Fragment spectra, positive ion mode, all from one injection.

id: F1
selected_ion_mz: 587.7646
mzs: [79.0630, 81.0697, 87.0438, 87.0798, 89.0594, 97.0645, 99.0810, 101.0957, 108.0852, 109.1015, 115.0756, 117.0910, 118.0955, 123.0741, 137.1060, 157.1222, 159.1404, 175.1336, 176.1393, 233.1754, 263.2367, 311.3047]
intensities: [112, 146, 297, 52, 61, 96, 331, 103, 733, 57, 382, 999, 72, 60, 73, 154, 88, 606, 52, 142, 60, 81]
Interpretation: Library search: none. No confident formula. Small ions: 157.1222 C9H17O2+, 117.0910 C6H13O2+, 101.0957 C6H13O+, 97.0645 C6H9O+, 89.0594 C4H9O2+, 87.0798 C5H11O+, 87.0438 C4H7O2+, 81.0697 C6H9+. Retention time: 9.4 min.

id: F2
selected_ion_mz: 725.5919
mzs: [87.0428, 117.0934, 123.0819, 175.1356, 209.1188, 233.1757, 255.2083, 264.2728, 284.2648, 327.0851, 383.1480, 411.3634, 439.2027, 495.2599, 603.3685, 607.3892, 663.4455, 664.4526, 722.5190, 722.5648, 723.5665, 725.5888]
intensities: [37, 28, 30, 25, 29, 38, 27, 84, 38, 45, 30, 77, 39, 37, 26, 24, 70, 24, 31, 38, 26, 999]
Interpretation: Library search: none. No confident formula. Retention time: 9.4 min.

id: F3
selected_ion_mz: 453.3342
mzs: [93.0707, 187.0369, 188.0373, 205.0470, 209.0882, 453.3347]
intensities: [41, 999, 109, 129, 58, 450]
annotation: [null, "C9H8NaO3+", null, null, null, "C28H46NaO3+ precursor"]
Interpretation: Ion formula probably C28H46NaO3+. This ion alone may not settle the call. Retention time: 9.1 min.

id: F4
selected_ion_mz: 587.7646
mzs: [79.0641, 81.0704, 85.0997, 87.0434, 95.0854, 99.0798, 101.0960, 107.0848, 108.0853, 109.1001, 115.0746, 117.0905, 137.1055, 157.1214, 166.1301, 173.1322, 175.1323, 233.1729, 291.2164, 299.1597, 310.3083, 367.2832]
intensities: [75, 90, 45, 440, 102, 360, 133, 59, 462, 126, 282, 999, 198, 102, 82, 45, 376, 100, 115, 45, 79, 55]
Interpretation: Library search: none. No confident formula. Small ions: 117.0905 C6H13O2+, 107.0848 C8H11+, 101.0960 C6H13O+, 99.0798 C6H11O+, 95.0854 C7H11+, 87.0434 C4H7O2+. Retention time: 9.4 min.

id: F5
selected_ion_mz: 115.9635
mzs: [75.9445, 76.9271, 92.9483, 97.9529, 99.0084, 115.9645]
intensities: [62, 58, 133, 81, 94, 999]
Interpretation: Reads as inorganic or metal-containing ion. Retention time: 9.0 min.

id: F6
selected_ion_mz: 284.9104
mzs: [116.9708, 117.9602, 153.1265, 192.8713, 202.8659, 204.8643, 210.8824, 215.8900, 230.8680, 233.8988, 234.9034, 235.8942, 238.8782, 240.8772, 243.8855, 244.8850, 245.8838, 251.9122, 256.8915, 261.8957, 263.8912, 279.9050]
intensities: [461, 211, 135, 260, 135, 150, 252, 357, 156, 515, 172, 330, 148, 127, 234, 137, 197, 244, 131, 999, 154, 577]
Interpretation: Reads as inorganic or metal-containing ion. Retention time: 9.2 min.

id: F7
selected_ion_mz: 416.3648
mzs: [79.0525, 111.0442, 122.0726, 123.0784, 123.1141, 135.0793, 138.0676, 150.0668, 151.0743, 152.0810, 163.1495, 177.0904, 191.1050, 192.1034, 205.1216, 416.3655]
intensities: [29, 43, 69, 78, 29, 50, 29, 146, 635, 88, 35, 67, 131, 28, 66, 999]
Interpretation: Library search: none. No confident formula. Small ions: 152.0810 C7H10N3O+, 111.0442 C6H7O2+. Retention time: 9.3 min.

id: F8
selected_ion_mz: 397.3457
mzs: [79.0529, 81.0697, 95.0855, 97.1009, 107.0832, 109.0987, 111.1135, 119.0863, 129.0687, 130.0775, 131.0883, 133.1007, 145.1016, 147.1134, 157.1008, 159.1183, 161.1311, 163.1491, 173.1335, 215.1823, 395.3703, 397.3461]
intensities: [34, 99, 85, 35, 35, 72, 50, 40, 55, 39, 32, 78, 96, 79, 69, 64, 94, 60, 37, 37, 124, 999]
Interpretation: Ion formula C28H45O+; adduct and structure open. Retention time: 9.4 min.

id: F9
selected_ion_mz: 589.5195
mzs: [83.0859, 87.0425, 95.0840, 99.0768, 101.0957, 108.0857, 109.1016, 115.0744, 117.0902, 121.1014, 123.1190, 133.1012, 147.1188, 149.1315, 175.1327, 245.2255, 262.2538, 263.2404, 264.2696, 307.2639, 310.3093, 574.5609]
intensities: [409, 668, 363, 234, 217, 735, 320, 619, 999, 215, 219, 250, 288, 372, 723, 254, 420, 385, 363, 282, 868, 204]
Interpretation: Ion formula probably C38H69O4+. Retention time: 9.3 min.

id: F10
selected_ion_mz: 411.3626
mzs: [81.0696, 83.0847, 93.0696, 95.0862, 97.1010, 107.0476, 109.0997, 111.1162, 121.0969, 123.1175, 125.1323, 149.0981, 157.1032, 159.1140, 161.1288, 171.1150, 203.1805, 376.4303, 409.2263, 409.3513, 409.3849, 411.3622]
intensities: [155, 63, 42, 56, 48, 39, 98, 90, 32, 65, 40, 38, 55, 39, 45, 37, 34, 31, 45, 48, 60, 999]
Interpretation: Ion formula probably C29H47O+. This scan alone may not settle the call. Retention time: 9.1 min.

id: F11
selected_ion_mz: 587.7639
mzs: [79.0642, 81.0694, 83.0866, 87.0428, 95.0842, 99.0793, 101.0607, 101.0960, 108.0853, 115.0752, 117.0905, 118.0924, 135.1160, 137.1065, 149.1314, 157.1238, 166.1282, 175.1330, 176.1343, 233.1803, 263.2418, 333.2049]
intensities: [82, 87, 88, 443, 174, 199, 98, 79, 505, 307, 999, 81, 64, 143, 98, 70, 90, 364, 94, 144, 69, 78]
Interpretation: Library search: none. No confident formula. Small ions: 137.1065 C8H13N2+, 135.1160 C10H15+, 117.0905 C6H13O2+, 115.0752 C6H11O2+, 101.0960 C6H13O+, 81.0694 C6H9+. Retention time: 9.4 min.

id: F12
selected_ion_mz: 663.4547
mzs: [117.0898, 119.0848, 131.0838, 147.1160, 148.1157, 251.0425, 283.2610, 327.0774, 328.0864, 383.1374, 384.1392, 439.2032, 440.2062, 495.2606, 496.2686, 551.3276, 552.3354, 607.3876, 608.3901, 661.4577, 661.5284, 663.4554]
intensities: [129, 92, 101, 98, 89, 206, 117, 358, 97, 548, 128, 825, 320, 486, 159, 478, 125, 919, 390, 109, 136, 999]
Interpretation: Ion formula C42H64O4P+; adduct and structure open. This scan alone may not settle the call. Retention time: 9.0 min.

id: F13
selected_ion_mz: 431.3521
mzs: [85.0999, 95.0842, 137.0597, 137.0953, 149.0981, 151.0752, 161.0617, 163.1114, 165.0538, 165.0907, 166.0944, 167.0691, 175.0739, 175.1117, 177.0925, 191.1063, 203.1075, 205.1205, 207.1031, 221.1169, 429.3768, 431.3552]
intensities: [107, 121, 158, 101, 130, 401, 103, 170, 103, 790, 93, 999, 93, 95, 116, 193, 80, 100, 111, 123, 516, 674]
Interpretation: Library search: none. No confident formula. Small ions: 165.0907 C10H13O2+, 163.1114 C11H15O+, 151.0752 C9H11O2+, 137.0953 C9H13O+, 137.0597 C8H9O2+. Retention time: 9.1 min.

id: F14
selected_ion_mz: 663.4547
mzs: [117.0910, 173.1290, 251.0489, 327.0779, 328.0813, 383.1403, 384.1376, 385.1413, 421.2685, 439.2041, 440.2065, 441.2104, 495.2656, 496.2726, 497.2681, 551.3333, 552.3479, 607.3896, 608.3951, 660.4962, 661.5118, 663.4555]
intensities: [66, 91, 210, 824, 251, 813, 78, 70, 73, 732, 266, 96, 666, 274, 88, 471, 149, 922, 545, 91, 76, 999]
annotation: [null, null, null, "C18H16O4P+", null, "C22H24O4P+", null, null, null, null, null, null, "C30H40O4P+", "C30H41O4P+•", null, null, null, "C38H56O4P+ (loss of C4H8)", "C38H57O4P+•", null, null, "C42H64O4P+ precursor"]
Interpretation: [M+H]+ of C42H63O4P, probably Tris(2,4-di-tert-butylphenyl)phosphate, CC(C)(C)c1ccc(OP(=O)(Oc2ccc(C(C)(C)C)cc2C(C)(C)C)Oc2ccc(C(C)(C)C)cc2C(C)(C)C)c(C(C)(C)C)c1. Likely class: Organic phosphoric acids and derivatives. Retention time: 9.1 min.
Chance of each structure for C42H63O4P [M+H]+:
  Tris(2,4-di-tert-butylphenyl)phosphate, CC(C)(C)c1ccc(OP(=O)(Oc2ccc(C(C)(C)C)cc2C(C)(C)C)Oc2ccc(C(C)(C)C)cc2C(C)(C)C)c(C(C)(C)C)c1: 73%
  not listed: 27%

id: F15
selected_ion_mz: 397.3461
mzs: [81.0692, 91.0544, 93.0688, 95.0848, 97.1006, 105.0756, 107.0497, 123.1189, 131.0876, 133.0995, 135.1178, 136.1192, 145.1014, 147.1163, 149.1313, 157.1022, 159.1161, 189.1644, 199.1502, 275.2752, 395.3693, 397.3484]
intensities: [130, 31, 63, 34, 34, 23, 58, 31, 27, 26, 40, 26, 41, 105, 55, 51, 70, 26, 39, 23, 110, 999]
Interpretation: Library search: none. No confident formula. Small ions: 159.1161 C12H15+, 147.1163 C11H15+, 97.1006 C7H13+, 95.0848 C7H11+, 91.0544 C7H7+, 81.0692 C6H9+. Possible markers: 91.0544 (benzyl or tropylium). Retention time: 9.4 min.

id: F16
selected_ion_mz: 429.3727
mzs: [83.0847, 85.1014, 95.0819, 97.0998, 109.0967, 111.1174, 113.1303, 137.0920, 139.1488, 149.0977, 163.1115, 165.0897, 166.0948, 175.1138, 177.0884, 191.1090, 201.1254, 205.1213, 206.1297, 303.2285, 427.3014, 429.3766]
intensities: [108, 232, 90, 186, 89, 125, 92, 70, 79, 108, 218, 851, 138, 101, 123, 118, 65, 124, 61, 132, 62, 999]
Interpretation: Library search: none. No confident formula. Small ions: 163.1115 C11H15O+, 85.1014 C6H13+, 83.0847 C6H11+. Retention time: 9.0 min.

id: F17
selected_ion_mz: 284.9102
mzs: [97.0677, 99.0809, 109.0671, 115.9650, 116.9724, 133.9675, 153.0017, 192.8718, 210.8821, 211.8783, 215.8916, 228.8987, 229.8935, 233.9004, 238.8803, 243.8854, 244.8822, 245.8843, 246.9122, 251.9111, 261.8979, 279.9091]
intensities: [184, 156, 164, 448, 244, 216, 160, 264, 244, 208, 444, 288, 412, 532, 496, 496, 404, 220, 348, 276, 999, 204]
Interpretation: Reads as inorganic or metal-containing ion. Retention time: 9.2 min.

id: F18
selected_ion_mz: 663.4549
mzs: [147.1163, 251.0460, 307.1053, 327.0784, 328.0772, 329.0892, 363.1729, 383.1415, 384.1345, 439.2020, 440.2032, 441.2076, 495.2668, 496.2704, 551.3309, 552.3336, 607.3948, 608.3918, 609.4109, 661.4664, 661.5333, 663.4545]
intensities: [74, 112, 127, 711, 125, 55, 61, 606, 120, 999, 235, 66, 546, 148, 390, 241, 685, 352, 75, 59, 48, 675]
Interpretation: [M+H]+ of C42H63O4P, probably Tris(2,4-di-tert-butylphenyl)phosphate, CC(C)(C)c1ccc(OP(=O)(Oc2ccc(C(C)(C)C)cc2C(C)(C)C)Oc2ccc(C(C)(C)C)cc2C(C)(C)C)c(C(C)(C)C)c1. Retention time: 9.1 min.

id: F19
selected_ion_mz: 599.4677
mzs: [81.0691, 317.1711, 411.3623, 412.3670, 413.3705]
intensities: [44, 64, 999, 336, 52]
annotation: ["C6H9+", null, "C29H47O+", null, null]
Interpretation: Likely formula C38H62O5 ([M+H]+, ion C38H63O5+). Retention time: 9.1 min.
Chance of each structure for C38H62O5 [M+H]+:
  CCC(CCC(C)C1CCC2C3C(=O)C=C4CC(OC(=O)CCCCCCCC(=O)O)CCC4(C)C3CCC12C)C(C)C (in silico): 15%
  not listed: 85%

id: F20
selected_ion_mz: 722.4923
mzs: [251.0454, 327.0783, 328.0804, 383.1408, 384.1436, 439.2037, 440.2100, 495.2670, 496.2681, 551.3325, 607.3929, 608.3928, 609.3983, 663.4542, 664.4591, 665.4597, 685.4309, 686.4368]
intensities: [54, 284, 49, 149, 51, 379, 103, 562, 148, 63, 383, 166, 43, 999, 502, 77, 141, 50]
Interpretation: Ion formula probably C44H69NO5P+. Retention time: 9.2 min.

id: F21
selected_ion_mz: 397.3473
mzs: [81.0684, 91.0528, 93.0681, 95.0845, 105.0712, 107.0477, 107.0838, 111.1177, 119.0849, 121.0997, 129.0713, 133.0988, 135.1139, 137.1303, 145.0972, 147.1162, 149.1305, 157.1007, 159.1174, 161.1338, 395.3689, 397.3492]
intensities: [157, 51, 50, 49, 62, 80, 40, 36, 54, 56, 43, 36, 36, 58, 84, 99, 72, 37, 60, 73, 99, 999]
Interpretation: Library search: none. No confident formula. Small ions: 157.1007 C12H13+, 147.1162 C11H15+, 145.0972 C6H13N2O2+, 119.0849 C9H11+. Retention time: 9.4 min.

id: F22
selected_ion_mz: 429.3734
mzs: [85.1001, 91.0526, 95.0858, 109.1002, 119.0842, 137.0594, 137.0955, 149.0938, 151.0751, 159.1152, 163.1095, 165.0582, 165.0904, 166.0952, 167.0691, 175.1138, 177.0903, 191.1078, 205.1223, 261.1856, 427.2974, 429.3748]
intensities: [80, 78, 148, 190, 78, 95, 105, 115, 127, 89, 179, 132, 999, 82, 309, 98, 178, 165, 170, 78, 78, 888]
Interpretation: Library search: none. No confident formula. Small ions: 151.0751 C9H11O2+, 137.0955 C9H13O+, 109.1002 C8H13+, 95.0858 C7H11+. Retention time: 9.1 min.

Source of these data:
Organism: Homo sapiens
MS platform: maXis
Study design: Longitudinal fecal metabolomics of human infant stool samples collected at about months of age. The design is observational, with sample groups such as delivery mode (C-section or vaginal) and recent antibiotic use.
Treatment: antibiotic use within <6 months
Clinical group: vaginal birth
Material: stool
Extract: 90% EtOH
Project: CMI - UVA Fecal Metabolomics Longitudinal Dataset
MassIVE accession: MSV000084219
